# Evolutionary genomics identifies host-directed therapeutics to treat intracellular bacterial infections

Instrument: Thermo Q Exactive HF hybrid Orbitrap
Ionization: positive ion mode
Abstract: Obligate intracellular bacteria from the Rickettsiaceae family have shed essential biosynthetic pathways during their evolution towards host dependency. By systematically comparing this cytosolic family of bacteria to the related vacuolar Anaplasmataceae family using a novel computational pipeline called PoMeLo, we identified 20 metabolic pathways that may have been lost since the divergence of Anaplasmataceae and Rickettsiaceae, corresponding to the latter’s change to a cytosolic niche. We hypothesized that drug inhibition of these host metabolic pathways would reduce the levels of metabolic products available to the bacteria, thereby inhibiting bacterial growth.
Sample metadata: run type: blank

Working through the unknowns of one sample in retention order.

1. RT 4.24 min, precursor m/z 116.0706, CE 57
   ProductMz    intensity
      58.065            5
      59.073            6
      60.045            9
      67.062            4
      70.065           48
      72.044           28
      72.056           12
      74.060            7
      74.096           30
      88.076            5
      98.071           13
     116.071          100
Tentatively Proline, O=C(O)C1CCCN1 or a related isomer (C5H9NO2, [M+H]+). Likely class: Carboxylic acids and derivatives. The spectrum may be mixed.
Peak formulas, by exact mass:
- 116.071: C5H10NO2+ (precursor)
- 88.076: C4H10NO+ loss of CO
- 74.060: C3H8NO+ loss of C2H2O
- 72.044: C3H6NO+ loss of C2H4O
- 70.065: C4H8N+ loss of CH2O2
- 60.045: C2H6NO+ loss of C3H4O
- 58.065: C3H8N+ loss of C2H2O2
Ranked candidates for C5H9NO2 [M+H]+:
- Proline, O=C(O)C1CCCN1: 0.37
- other: 0.63

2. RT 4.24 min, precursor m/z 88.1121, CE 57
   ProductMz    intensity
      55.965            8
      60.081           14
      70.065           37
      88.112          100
Likely formula C5H13N ([M+H]+, ion C5H14N+). The spectrum may be mixed.

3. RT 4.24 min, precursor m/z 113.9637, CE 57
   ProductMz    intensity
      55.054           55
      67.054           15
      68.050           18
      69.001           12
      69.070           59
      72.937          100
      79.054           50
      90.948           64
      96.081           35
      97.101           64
Reads as iron adduct ion (FeC2H4NO+). The spectrum may be mixed.

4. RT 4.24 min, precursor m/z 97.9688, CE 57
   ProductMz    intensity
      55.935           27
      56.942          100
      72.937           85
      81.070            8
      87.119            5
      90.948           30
Likely inorganic or metal-containing ion.

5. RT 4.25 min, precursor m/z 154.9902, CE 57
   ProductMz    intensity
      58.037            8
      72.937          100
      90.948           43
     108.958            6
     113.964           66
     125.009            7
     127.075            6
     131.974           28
Likely inorganic or metal-containing ion.

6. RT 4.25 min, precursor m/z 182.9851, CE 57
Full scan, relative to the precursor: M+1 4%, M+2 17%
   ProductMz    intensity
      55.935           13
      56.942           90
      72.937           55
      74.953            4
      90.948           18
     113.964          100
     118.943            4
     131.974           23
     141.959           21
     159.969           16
Likely inorganic or metal-containing ion.

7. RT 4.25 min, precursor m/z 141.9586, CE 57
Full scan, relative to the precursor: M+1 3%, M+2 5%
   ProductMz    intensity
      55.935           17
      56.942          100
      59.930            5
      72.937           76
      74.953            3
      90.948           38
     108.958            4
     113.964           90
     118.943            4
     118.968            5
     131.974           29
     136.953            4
Likely inorganic or metal-containing ion.

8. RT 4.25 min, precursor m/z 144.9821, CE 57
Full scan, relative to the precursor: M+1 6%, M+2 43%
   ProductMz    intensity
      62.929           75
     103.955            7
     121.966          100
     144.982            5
Likely inorganic or metal-containing ion.

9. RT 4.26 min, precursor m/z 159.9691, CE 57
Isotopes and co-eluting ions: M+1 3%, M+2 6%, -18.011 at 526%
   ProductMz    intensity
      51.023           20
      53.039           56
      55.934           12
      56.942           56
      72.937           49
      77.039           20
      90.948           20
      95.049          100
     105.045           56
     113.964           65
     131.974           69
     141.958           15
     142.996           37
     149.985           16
Reads as iron adduct ion (FeC3H6NO3+).

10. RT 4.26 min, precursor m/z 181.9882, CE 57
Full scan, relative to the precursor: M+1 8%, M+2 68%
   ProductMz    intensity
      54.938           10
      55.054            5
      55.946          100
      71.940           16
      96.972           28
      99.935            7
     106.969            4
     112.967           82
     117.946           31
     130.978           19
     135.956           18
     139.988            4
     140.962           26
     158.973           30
Likely inorganic or metal-containing ion.

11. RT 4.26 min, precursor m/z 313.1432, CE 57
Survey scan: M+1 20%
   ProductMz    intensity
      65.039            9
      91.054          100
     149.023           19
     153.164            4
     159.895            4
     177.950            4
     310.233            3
[M+H]+ of C19H20O4; probably Benzyl butyl phthalate, CCCCOC(=O)c1ccccc1C(=O)OCc1ccccc1 or a near isomer. Likely class: Benzene and substituted derivatives.
Peak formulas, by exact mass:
- 149.023: C8H5O3+
- 91.054: C7H7+
- 65.039: C5H5+
Ranked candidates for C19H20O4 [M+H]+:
- Benzyl butyl phthalate, CCCCOC(=O)c1ccccc1C(=O)OCc1ccccc1: 0.84
- other: 0.16

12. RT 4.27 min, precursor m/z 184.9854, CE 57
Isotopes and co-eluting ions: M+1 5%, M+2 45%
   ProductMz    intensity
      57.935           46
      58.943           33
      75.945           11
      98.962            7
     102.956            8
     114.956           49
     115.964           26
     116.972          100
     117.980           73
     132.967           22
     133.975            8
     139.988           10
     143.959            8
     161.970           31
Likely inorganic or metal-containing ion.

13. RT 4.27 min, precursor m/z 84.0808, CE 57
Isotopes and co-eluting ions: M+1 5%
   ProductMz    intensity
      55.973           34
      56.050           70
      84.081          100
Likely formula C5H9N ([M+H]+, ion C5H10N+). This scan alone may not settle the call.
Peak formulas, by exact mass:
- 84.081: C5H10N+ (precursor)
- 56.050: C3H6N+ loss of C2H4
Ranked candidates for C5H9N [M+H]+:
- Pentanenitrile, CCCCC#N: 0.28
- 1,2,3,6-Tetrahydropyridine, C1=CCNCC1: 0.07
- 2-Methylbutyronitrile, CCC(C)C#N: 0.04
- other: 0.61

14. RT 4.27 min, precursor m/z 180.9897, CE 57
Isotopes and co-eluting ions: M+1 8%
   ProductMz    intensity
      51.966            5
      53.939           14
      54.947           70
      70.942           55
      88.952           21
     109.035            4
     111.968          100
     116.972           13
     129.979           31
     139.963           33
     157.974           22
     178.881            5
Likely inorganic or metal-containing ion.

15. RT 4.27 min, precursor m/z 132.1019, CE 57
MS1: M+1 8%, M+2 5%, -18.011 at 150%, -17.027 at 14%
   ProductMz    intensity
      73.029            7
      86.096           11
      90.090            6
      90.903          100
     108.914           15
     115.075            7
Likely formula C6H13NO2 ([M+H]+, ion C6H14NO2+). Some main peaks are unassigned, so the spectrum may be mixed.

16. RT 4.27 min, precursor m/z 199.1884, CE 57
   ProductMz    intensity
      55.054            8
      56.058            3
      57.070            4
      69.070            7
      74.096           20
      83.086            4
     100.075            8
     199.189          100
Tentative composition C12H24NO+. The selected precursor is its M+1 isotope peak.

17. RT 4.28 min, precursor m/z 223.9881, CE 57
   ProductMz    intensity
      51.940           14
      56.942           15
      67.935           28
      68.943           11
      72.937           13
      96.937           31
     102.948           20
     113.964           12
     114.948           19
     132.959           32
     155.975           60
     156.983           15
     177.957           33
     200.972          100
Likely inorganic or metal-containing ion.

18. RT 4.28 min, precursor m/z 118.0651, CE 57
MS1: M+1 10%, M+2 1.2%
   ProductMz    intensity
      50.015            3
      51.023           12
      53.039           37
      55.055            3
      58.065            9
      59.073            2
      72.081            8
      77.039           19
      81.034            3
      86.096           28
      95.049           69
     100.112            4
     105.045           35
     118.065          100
Ion formula C8H8N+; adduct and structure open.

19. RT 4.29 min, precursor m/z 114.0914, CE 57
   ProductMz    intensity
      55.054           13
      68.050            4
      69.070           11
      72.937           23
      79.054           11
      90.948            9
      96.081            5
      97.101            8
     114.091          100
Ion formula C6H12NO+; adduct and structure open. The spectrum may be mixed.
Peak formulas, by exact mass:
- 114.091: C6H12NO+ (precursor)
- 96.081: C6H10N+ loss of H2O
- 79.054: C6H7+ loss of H2O + NH3
- 69.070: C5H9+ loss of CH3NO
- 68.050: C4H6N+ loss of C2H6O
- 55.054: C4H7+ loss of C2H5NO

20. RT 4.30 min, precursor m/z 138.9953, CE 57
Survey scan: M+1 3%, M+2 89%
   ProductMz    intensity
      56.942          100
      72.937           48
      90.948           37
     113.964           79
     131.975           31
Likely inorganic or metal-containing ion.

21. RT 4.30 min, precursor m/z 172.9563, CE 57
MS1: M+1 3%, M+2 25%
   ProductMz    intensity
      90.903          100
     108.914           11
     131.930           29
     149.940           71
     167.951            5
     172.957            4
Likely inorganic or metal-containing ion.

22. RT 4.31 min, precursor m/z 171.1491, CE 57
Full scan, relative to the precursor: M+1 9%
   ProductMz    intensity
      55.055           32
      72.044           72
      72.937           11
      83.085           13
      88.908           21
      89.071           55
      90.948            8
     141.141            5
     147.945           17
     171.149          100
[M+H]+ of C9H18N2O, probably 3-Cyclohexyl-1,1-dimethylurea, CN(C)C(=O)NC1CCCCC1.
Peak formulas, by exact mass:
- 171.149: C9H19N2O+ (precursor)
- 89.071: C3H9N2O+ loss of C6H10
- 83.085: C6H11+ (*C1CCCCC1)
- 72.044: C3H6NO+ loss of C6H13N
- 55.055: C4H7+
Ranked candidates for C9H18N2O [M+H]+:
- 3-Cyclohexyl-1,1-dimethylurea, CN(C)C(=O)NC1CCCCC1: 0.71
- other: 0.29

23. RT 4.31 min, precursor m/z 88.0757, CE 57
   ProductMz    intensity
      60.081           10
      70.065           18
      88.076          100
Likely formula C4H9NO ([M+H]+, ion C4H10NO+). The spectrum may be mixed.
Peak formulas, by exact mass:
- 88.076: C4H10NO+ (precursor)
- 70.065: C4H8N+ loss of H2O
- 60.081: C3H10N+ loss of CO
Ranked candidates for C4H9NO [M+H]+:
- Isobutyramide, CC(C)C(N)=O: 0.11
- Butyramide, CCCC(N)=O: 0.04
- other: 0.85

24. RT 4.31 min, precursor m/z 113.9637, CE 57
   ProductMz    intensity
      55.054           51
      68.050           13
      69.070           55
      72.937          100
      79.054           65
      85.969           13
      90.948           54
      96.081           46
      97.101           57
Reads as iron adduct ion (FeC2H4NO+). This scan alone may not settle the call. The spectrum may be mixed.

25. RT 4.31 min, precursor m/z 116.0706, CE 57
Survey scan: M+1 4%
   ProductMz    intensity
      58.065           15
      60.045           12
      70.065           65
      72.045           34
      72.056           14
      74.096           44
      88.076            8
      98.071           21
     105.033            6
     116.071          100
Tentatively Proline, O=C(O)C1CCCN1 or a related isomer (C5H9NO2, [M+H]+). Likely class: Carboxylic acids and derivatives.
Peak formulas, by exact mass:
- 116.071: C5H10NO2+ (precursor)
- 88.076: C4H10NO+ loss of CO
- 72.045: C3H6NO+ loss of C2H4O
- 70.065: C4H8N+ loss of CH2O2
- 60.045: C2H6NO+ loss of C3H4O
- 58.065: C3H8N+ loss of C2H2O2
Ranked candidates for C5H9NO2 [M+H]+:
- Proline, O=C(O)C1CCCN1: 0.37
- other: 0.63

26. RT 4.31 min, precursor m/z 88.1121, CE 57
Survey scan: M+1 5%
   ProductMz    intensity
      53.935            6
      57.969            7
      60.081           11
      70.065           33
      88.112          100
Ion formula C5H14N+; adduct and structure open. This scan alone may not settle the call.

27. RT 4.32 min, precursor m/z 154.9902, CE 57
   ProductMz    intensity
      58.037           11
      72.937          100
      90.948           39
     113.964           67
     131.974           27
Likely inorganic or metal-containing ion.

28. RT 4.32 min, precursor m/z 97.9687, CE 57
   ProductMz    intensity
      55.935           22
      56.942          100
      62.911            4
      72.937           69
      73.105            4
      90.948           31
Likely inorganic or metal-containing ion.

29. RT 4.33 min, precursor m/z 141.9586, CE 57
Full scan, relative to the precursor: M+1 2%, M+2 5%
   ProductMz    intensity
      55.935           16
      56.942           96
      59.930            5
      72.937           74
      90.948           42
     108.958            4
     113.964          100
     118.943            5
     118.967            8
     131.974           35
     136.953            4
Likely inorganic or metal-containing ion.
